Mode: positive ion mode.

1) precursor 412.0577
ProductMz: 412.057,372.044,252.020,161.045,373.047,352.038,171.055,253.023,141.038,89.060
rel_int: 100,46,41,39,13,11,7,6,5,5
annotation: C17H13F3N3O4S+ (precursor),-,-,C7H6F3N+•,-,-,C10H7N2O+,-,-,-
-> Composition C17H13F3N3O4S+; not identified further. It comes off at 245 s.

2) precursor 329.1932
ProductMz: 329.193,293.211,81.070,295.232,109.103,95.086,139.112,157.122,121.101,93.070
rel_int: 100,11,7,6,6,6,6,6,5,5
annotation: C13H25N6O4+ (precursor),-,C6H9+,-,-,C7H11+,C9H15O+,C9H17O2+,C9H13+,C7H9+
-> Tentative composition C13H25N6O4+. This spectrum alone may not be enough to confirm it. It comes off at 246 s.
Possible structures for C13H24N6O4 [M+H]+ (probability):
  H-Gly-Pro-Arg-OH, NCC(=O)N1CCCC1C(=O)NC(CCCN=C(N)N)C(=O)O: 0.11
  other: 0.89

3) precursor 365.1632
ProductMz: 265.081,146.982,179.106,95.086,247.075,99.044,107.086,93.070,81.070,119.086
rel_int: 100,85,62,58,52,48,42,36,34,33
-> Low-mass fragments fit 119.086 C9H11+, 107.086 C8H11+, 99.044 C5H7O2+, 95.086 C7H11+, 93.070 C7H9+, 81.070 C6H9+. No formula scored well. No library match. It comes off at 248 s.

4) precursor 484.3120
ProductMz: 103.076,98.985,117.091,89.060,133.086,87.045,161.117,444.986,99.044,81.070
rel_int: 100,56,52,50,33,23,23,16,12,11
annotation: C5H11O2+,-,C6H13O2+,C4H9O2+,-,C4H7O2+,C8H17O3+,-,C5H7O2+,C6H9+
-> Likely formula C22H42O10 ([M+NH4]+, ion C22H46NO10+). A better scan would help confirm this. It comes off at 249 s.

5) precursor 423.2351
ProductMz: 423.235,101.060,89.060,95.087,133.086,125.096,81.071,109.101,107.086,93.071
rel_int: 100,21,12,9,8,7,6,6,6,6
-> Low-mass fragments fit 125.096 C8H13O+, 109.101 C8H13+, 107.086 C8H11+, 101.060 C5H9O2+, 89.060 C4H9O2+, 81.071 C6H9+. Commonly read as 89.060 (polyethylene glycol unit), though other structures fit. No formula scored well. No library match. It comes off at 251 s.

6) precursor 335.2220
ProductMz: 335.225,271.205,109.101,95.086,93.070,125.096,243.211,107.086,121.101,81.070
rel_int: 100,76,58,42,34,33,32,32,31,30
annotation: C20H31O4+ (precursor),C19H27O+,C8H13+,C7H11+,C7H9+,C8H13O+,C18H27+,C8H11+,C9H13+,C6H9+
-> Tentative composition C20H31O4+. A better scan would help confirm this. It comes off at 251 s.

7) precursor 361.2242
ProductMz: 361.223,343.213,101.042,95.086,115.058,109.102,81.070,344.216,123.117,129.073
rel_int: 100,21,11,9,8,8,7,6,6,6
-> Low-mass fragments fit 123.117 C9H15+, 109.102 C8H13+, 95.086 C7H11+, 81.070 C6H9+. No formula scored well. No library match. It comes off at 253 s.

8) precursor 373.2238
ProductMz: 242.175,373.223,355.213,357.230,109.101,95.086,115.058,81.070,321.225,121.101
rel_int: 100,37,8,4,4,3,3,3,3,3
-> Formula candidates: C20H29N4O3+, score 0.30. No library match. It comes off at 253 s.

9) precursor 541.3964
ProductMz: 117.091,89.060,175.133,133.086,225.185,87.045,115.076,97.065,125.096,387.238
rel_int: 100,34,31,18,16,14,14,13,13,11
annotation: C6H13O2+,C4H9O2+,C9H19O3+,-,C14H25O2+,C4H7O2+,C6H11O2+,C6H9O+,C8H13O+,-
-> Tentatively PPG (9), CC(O)COC(C)COC(C)COC(C)COC(C)COC(C)COC(C)COC(C)COC(C)CO or a related isomer (C27H56O10, [M+H]+). It comes off at 254 s.
Possible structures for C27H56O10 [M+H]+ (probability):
  PPG (9), CC(O)COC(C)COC(C)COC(C)COC(C)COC(C)COC(C)COC(C)COC(C)CO: 0.33
  other: 0.67

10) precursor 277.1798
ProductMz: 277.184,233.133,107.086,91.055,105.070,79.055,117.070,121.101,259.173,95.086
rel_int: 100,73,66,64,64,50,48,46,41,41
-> Low-mass fragments fit 121.101 C9H13+, 117.070 C9H9+, 107.086 C8H11+, 105.070 C8H9+, 95.086 C7H11+, 91.055 C7H7+, 79.055 C6H7+. Commonly read as 91.055 (benzyl or tropylium), though other structures fit. No formula scored well. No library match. It comes off at 255 s.

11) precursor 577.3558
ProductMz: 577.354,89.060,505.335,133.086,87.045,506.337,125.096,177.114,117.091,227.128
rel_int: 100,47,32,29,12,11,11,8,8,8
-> Tentative composition C40H46N2Na+. This ion alone may not settle the call. It comes off at 258 s.

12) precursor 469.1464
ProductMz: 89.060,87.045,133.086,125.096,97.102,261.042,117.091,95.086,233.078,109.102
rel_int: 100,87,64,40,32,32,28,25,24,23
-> Low-mass fragments fit 125.096 C8H13O+, 117.091 C6H13O2+, 109.102 C8H13+, 97.102 C7H13+, 95.086 C7H11+, 89.060 C4H9O2+, 87.045 C4H7O2+. Commonly read as 89.060 (polyethylene glycol unit), though other structures fit. No formula scored well. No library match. It comes off at 258 s.

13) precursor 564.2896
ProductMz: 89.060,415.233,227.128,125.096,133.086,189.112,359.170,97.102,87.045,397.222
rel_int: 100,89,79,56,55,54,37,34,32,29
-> Low-mass fragments fit 125.096 C8H13O+, 97.102 C7H13+, 89.060 C4H9O2+, 87.045 C4H7O2+. Commonly read as 89.060 (polyethylene glycol unit), though other structures fit. No formula scored well. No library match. It comes off at 261 s.

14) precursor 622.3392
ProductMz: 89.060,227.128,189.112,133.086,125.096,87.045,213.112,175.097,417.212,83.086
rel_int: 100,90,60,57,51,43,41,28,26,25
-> Low-mass fragments fit 125.096 C8H13O+, 89.060 C4H9O2+, 87.045 C4H7O2+, 83.086 C6H11+. Commonly read as 89.060 (polyethylene glycol unit), though other structures fit. No formula scored well. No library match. It comes off at 262 s.

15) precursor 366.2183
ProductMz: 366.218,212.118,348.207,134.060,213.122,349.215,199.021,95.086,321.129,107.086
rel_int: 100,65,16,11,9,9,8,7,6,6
annotation: C22H28N3O2+ (precursor),C13H14N3+,C22H26N3O+,C8H8NO+,-,C22H27N3O+•,-,C7H11+,-,C8H11+
-> Tentative composition C22H28N3O2+. It comes off at 262 s.

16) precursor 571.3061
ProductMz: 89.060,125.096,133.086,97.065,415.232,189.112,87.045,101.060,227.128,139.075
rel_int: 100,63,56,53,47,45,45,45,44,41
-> Low-mass fragments fit 125.096 C8H13O+, 101.060 C5H9O2+, 97.065 C6H9O+, 89.060 C4H9O2+, 87.045 C4H7O2+. Commonly read as 89.060 (polyethylene glycol unit), though other structures fit. No formula scored well. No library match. It comes off at 264 s.

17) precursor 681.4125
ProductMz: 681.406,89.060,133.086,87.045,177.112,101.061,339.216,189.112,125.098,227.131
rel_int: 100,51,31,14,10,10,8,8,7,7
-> Low-mass fragments fit 89.060 C4H9O2+, 87.045 C4H7O2+. Commonly read as 89.060 (polyethylene glycol unit), though other structures fit. No formula scored well. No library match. It comes off at 265 s.

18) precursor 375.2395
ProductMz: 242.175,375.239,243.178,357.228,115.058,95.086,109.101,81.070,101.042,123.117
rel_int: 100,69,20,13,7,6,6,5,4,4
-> Neutral losses: H2O to 357.228. Low-mass fragments fit 109.101 C8H13+, 95.086 C7H11+, 81.070 C6H9+. Formula candidates: C20H31N4O3+, score 0.17. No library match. It comes off at 266 s.

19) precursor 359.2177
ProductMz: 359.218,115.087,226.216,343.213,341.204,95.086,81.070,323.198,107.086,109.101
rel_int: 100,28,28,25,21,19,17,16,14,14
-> Composition C20H32NaO4+; not identified further. A better scan would help confirm this. It comes off at 269 s.

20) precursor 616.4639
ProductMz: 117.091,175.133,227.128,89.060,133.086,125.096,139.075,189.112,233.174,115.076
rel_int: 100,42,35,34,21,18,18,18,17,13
annotation: C6H13O2+,C9H19O3+,C12H19O4+,C4H9O2+,-,C8H13O+,C8H11O2+,C9H17O4+,C12H25O4+,C6H11O2+
-> [M+NH4]+ of C30H62O11; probably PPG (10), CC(O)COC(C)COC(C)COC(C)COC(C)COC(C)COC(C)COC(C)COC(C)COC(C)CO or a near isomer. A better scan would help confirm this. It comes off at 270 s.
Possible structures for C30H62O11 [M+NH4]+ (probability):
  PPG (10), CC(O)COC(C)COC(C)COC(C)COC(C)COC(C)COC(C)COC(C)COC(C)COC(C)CO: 0.38
  CC(O)COC(C)COC(C)COC(C)COC(C)COCC(C)OCC(C)OCC(C)OCC(C)OCC(C)O: 0.04
  other: 0.58

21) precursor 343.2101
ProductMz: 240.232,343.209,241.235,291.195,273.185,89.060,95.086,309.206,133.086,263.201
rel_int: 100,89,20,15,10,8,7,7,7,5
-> Low-mass fragments fit 95.086 C7H11+, 89.060 C4H9O2+. No formula scored well. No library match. It comes off at 273 s.

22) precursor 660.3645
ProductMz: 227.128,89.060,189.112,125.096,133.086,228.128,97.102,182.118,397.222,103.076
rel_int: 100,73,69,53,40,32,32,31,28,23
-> Low-mass fragments fit 125.096 C8H13O+, 103.076 C5H11O2+, 97.102 C7H13+, 89.060 C4H9O2+. Commonly read as 89.060 (polyethylene glycol unit), though other structures fit. No formula scored well. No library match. It comes off at 273 s.

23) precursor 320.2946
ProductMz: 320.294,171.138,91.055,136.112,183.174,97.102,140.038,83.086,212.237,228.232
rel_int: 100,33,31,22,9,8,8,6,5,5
annotation: C21H38NO+ (precursor),-,C7H7+,C9H14N+,C12H23O+,C7H13+,-,C6H11+,C14H30N+,C14H30NO+
-> Composition C21H38NO+; not identified further. It comes off at 273 s.
Possible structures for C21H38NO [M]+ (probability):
  benzyl-(2-hydroxydodecyl)-dimethylazanium, CCCCCCCCCCC(O)C[N+](C)(C)Cc1ccccc1: 0.13
  CCCCCCCCCCCC(O)[N+](C)(C)Cc1ccccc1 (in silico): 0.03
  other: 0.84

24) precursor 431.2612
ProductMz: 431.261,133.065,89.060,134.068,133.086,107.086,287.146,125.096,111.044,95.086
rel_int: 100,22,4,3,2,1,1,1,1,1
annotation: C20H40NaO8+ (precursor),C9H9O+,C4H9O2+,-,-,C8H11+,C12H24NaO6+,C8H13O+,C6H7O2+,C7H11+
-> Likely formula C20H40O8 ([M+Na]+, ion C20H40NaO8+). This ion alone may not settle the call. It comes off at 276 s.

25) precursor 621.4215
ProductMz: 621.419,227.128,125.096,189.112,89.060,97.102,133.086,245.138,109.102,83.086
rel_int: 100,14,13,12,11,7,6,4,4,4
annotation: C30H62NaO11+ (precursor),C12H19O4+,C8H13O+,C9H17O4+,C4H9O2+,C7H13+,-,C12H21O5+,C8H13+,C6H11+
-> [M+Na]+ of C30H62O11; probably PPG (10), CC(O)COC(C)COC(C)COC(C)COC(C)COC(C)COC(C)COC(C)COC(C)COC(C)CO or a near isomer. Likely class: Organooxygen compounds. This ion alone may not settle the call. It comes off at 277 s.

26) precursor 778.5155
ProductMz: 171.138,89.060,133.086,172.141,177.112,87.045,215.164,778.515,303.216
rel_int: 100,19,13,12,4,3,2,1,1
annotation: C10H19O2+ (*CCOC(=O)CCCCCCC),C4H9O2+ (*CCOCCO),-,-,-,-,-,C36H76NO16+ (precursor),-
-> [M+NH4]+ of C36H72O16, probably CCCCCCCC(=O)OCCOCCOCCOCCOCCOCCOCCOCCOCCOCCOCCOCCOCCOCCO. It comes off at 278 s.
Possible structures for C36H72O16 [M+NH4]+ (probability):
  CCCCCCCC(=O)OCCOCCOCCOCCOCCOCCOCCOCCOCCOCCOCCOCCOCCOCCO: 0.72
  CCCCC(CC)C(=O)OCCOCCOCCOCCOCCOCCOCCOCCOCCOCCOCCOCCOCCOCCO: 0.04
  other: 0.24

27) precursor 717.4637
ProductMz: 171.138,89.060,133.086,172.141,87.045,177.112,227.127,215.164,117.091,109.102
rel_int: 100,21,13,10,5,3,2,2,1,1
annotation: C10H19O2+ (*CCOC(=O)CCCCCCC),C4H9O2+ (*CCOCCO),-,-,C4H7O2+,-,-,-,-,-
-> [M+H]+ of C34H68O15, probably CCCCCCCC(=O)OCCOCCOCCOCCOCCOCCOCCOCCOCCOCCOCCOCCOCCO. It comes off at 280 s.
Possible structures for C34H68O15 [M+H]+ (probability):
  CCCCCCCC(=O)OCCOCCOCCOCCOCCOCCOCCOCCOCCOCCOCCOCCOCCO: 0.74
  other: 0.26

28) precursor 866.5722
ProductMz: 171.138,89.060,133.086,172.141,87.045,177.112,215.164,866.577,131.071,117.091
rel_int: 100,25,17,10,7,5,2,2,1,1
annotation: C10H19O2+ (*CCOC(=O)CCCCCCC),C4H9O2+ (*CCOCCO),-,-,C4H7O2+,-,-,C40H84NO18+ (precursor),-,-
-> [M+NH4]+ of C40H80O18, probably CCCCCCCC(=O)OCCOCCOCCOCCOCCOCCOCCOCCOCCOCCOCCOCCOCCOCCOCCOCCO. It comes off at 281 s.
Possible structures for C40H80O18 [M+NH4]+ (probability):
  CCCCCCCC(=O)OCCOCCOCCOCCOCCOCCOCCOCCOCCOCCOCCOCCOCCOCCOCCOCCO: 0.73
  other: 0.27

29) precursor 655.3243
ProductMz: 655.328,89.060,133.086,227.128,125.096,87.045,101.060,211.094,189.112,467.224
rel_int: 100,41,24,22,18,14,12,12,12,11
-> Low-mass fragments fit 101.060 C5H9O2+, 89.060 C4H9O2+, 87.045 C4H7O2+. Commonly read as 89.060 (polyethylene glycol unit), though other structures fit. Formula candidates: C38H48NaO8+, score 0.18; C40H47O8+, score 0.12. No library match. It comes off at 283 s.

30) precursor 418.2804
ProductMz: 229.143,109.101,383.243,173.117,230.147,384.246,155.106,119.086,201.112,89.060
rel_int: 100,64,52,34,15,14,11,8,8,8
annotation: C12H21O4+,C8H13+,C21H35O6+,C9H17O3+,-,-,C9H15O2+,C9H11+,C10H17O4+,C4H9O2+
-> Tentative composition C21H40NO7+. It comes off at 284 s.

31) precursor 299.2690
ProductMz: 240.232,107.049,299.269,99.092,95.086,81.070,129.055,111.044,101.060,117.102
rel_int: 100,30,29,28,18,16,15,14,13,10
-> Formula candidates: C17H35N2O2+, score 0.51. The first would be C17H34N2O2 as [M+H]+. If C17H35N2O2+: fragment formulas: 240.232 C15H30NO+, 117.102 C5H13N2O+, 111.044 C6H7O2+, 107.049 C7H7O+, 101.060 C5H9O2+, 99.092 C5H11N2+, 95.086 C7H11+, 81.070 C6H9+. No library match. It comes off at 285 s.

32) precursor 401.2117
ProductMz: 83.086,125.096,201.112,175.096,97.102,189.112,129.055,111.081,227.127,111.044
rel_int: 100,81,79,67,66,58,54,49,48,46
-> Possibly a dimer of the ion at 201.112. Low-mass fragments fit 111.081 C7H11O+, 111.044 C6H7O2+, 97.102 C7H13+, 83.086 C6H11+. No formula scored well. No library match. It comes off at 286 s.

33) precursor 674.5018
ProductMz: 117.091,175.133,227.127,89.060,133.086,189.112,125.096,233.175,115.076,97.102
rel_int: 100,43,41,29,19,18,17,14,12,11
annotation: C6H13O2+,C9H19O3+,C12H19O4+,C4H9O2+,-,C9H17O4+,C8H13O+,C12H25O4+,C6H11O2+,C7H13+
-> Tentatively PPG (11), CC(O)COC(C)COC(C)COC(C)COC(C)COC(C)COC(C)COC(C)COC(C)COC(C)COC(C)CO or a related isomer (C33H68O12, [M+NH4]+). A better scan would help confirm this. It comes off at 287 s.
Possible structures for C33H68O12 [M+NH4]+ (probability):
  PPG (11), CC(O)COC(C)COC(C)COC(C)COC(C)COC(C)COC(C)COC(C)COC(C)COC(C)COC(C)CO: 0.32
  other: 0.68

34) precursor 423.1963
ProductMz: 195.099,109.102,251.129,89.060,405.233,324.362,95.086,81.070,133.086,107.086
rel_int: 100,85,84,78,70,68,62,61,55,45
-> Low-mass fragments fit 109.102 C8H13+, 107.086 C8H11+, 95.086 C7H11+, 89.060 C4H9O2+, 81.070 C6H9+. Commonly read as 89.060 (polyethylene glycol unit), though other structures fit. No formula scored well. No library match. It comes off at 287 s.

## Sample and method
Species: Homo sapiens
Acquired on: Q Exactive
Preparation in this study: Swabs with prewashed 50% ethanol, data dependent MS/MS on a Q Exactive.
Extract: 50% ethanol swab
Material: skin or object surface swab
Title: MS Group 4 Person 4.1 through 4.4
